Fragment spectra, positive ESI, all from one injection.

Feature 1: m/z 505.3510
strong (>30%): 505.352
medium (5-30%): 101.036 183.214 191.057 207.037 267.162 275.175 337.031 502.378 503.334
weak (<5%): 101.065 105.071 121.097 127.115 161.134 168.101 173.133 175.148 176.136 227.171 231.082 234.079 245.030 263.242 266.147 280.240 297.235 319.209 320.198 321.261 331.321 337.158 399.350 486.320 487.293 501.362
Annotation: Ion formula probably C30H49O6+. Elutes at 7.3 min.

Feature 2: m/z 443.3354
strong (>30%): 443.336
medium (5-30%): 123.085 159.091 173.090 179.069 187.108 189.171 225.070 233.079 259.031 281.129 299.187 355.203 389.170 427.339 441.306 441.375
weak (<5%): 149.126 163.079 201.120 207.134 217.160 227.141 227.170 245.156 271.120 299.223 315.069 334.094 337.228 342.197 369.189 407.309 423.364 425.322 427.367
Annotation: Ion formula probably C23H48NaO6+. Another ion of the same compound would help confirm this. Elutes at 7.1 min.

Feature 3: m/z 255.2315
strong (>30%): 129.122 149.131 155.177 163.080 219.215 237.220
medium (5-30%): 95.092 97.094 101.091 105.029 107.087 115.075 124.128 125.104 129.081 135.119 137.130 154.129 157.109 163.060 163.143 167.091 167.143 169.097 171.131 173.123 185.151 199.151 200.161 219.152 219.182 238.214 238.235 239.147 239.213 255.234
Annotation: Ion formula probably C16H31O2+. Some main peaks are unassigned, so the spectrum may be mixed. Elutes at 7.2 min.

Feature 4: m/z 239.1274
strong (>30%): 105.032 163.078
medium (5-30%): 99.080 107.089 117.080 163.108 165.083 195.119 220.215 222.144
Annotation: Ion formula C13H19O4+; adduct and structure open. A better scan would help confirm this. Some main peaks are unassigned, so the spectrum may be mixed. Elutes at 7.1 min.

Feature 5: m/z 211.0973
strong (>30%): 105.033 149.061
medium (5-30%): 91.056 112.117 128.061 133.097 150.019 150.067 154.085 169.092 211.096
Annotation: [M+H]+ of C11H14O4, probably 2-(2-Hydroxyethoxy)ethyl benzoate, O=C(OCCOCCO)c1ccccc1. Class: Benzene and substituted derivatives. Elutes at 7.2 min.
Peak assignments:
m/z 105.033 C7H5O+ benzoyl
m/z 149.061 C9H9O2+ (piece *CCOC(=O)c1ccccc1)
m/z 211.096 C11H15O4+ (precursor)
Structure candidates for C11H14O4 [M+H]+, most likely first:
2-(2-Hydroxyethoxy)ethyl benzoate, O=C(OCCOCCO)c1ccccc1 (0.74)
none of these (0.26)

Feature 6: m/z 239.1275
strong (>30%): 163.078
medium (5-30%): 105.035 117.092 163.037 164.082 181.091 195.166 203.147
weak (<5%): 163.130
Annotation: Ion formula C13H19O4+; adduct and structure open. A better scan would help confirm this. Some main peaks are unassigned, so the spectrum may be mixed. Elutes at 7.2 min.

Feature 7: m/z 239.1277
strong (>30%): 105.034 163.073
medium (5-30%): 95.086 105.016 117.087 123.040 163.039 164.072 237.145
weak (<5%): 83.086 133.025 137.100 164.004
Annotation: Ion formula C13H19O4+; adduct and structure open. A better scan would help confirm this. Some main peaks are unassigned, so the spectrum may be mixed. Elutes at 7.2 min.

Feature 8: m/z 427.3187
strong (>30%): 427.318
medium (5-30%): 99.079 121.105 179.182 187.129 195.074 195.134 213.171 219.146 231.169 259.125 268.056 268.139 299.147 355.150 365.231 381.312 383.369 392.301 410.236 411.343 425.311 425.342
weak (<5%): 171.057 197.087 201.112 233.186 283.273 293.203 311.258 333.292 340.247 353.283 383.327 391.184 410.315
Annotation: Ion formula probably C28H43O3+. A better scan would help confirm this. Elutes at 7.2 min.

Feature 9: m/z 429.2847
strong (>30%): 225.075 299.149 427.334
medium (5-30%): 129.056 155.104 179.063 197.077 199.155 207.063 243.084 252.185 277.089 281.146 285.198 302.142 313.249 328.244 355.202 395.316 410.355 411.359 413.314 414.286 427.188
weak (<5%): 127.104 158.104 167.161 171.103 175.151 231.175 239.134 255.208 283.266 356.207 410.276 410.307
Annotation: Ion formula probably C23H41O7+. A better scan would help confirm this. Elutes at 7.2 min.

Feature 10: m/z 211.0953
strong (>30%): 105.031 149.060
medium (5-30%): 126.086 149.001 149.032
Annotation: [M+H]+ of C11H14O4, probably 2-(2-Hydroxyethoxy)ethyl benzoate, O=C(OCCOCCO)c1ccccc1. Class: Benzene and substituted derivatives. A better scan would help confirm this. Elutes at 7.2 min.
Peak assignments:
m/z 149.060 C9H9O2+ (piece *CCOC(=O)c1ccccc1)
Structure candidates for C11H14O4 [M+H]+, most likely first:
2-(2-Hydroxyethoxy)ethyl benzoate, O=C(OCCOCCO)c1ccccc1 (0.71)
none of these (0.29)

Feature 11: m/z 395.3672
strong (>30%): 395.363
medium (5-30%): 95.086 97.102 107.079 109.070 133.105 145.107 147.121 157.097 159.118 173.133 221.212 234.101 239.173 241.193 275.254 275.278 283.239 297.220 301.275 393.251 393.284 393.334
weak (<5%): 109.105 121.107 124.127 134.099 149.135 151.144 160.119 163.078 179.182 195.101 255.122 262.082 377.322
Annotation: Ion formula probably C29H47+. A better scan would help confirm this. Elutes at 7.1 min.

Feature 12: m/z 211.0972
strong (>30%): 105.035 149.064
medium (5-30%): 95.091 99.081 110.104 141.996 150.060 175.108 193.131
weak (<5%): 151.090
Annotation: Ion formula C11H15O4+; adduct and structure open. A better scan would help confirm this. Some main peaks are unassigned, so the spectrum may be mixed. Elutes at 7.2 min.

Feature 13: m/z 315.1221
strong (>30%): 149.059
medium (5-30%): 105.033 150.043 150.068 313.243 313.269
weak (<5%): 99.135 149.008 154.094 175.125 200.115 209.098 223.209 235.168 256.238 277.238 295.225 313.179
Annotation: Tentatively Diethylene glycol dibenzoate, O=C(OCCOCCOC(=O)c1ccccc1)c1ccccc1 (C18H18O5, [M+H]+). A better scan would help confirm this. Elutes at 7.2 min.
Peak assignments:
m/z 105.033 C7H5O+
m/z 149.059 C9H9O2+
Structure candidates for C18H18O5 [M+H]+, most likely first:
Diethylene glycol dibenzoate, O=C(OCCOCCOC(=O)c1ccccc1)c1ccccc1 (0.56)
none of these (0.44)

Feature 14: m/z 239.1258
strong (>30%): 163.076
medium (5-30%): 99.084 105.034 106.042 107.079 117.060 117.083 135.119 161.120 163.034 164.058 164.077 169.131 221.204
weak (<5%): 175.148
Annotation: C13H19O4+; most likely C13H18O4 as [M+H]+. No structure assigned. A better scan would help confirm this. Elutes at 7.2 min.
Peak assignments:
m/z 105.034 C7H5O+
m/z 163.076 C10H11O2+
Structure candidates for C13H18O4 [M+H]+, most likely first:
1-(2-hydroxypropoxy)propan-2-yl benzoate, CC(O)COCC(C)OC(=O)c1ccccc1 (0.17)
1-(1-hydroxypropan-2-yloxy)propan-2-yl benzoate, CC(CO)OCC(C)OC(=O)c1ccccc1 (0.08)
2-(2-hydroxypropoxy)propyl benzoate, CC(O)COC(C)COC(=O)c1ccccc1 (0.08)
3-(3-hydroxypropoxy)propyl benzoate, O=C(OCCCOCCCO)c1ccccc1 (0.05)
2-(1-hydroxypropan-2-yloxy)propyl benzoate, CC(CO)OC(C)COC(=O)c1ccccc1 (0.04)
none of these (0.58)

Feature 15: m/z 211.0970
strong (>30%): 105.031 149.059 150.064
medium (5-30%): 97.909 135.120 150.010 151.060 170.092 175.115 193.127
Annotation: Ion formula C11H15O4+; adduct and structure open. A better scan would help confirm this. Some main peaks are unassigned, so the spectrum may be mixed. Elutes at 7.2 min.

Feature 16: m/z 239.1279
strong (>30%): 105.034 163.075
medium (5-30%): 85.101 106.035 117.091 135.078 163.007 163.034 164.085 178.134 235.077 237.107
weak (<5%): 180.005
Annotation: C13H19O4+; most likely C13H18O4 as [M+H]+. No structure assigned. Class: Benzene and substituted derivatives. Elutes at 7.3 min.
Peak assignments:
m/z 85.101 C6H13+
m/z 105.034 C7H5O+
m/z 117.091 C6H13O2+
m/z 163.075 C10H11O2+
Structure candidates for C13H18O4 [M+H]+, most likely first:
3-(3-hydroxypropoxy)propyl benzoate, O=C(OCCCOCCCO)c1ccccc1 (0.17)
1-(2-hydroxypropoxy)propan-2-yl benzoate, CC(O)COCC(C)OC(=O)c1ccccc1 (0.09)
1-(1-hydroxypropan-2-yloxy)propan-2-yl benzoate, CC(CO)OCC(C)OC(=O)c1ccccc1 (0.07)
2-(2-hydroxypropoxy)propyl benzoate, CC(O)COC(C)COC(=O)c1ccccc1 (0.06)
none of these (0.61)

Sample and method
Source: Homo sapiens
Instrument: maXis
Material: skin swab
Method: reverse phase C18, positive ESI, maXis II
Extract: 80% methanol
Treatment: decomposition of donor body outdoors
Clinical group: deceased
Study: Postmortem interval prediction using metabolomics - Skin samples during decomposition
